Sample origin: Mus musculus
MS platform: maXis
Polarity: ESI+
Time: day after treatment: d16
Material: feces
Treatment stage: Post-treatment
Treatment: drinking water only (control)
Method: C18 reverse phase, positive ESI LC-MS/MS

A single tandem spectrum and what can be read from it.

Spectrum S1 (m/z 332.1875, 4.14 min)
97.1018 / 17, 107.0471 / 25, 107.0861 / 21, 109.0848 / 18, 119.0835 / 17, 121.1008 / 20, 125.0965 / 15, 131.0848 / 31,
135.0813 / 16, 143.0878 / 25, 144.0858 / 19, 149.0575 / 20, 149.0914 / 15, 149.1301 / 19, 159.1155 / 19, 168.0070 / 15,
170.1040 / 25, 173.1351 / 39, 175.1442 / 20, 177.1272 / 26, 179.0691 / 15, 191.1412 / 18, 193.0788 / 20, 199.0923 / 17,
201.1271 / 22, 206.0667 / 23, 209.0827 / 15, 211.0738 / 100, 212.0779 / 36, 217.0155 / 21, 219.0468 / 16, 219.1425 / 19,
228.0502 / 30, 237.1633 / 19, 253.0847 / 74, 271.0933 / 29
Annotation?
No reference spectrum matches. No formula scored well. Fragments with one fitting formula: 131.0848 C10H11+, 125.0965 C8H13O+, 121.1008 C9H13+, 107.0861 C8H11+, 97.1018 C7H13+.
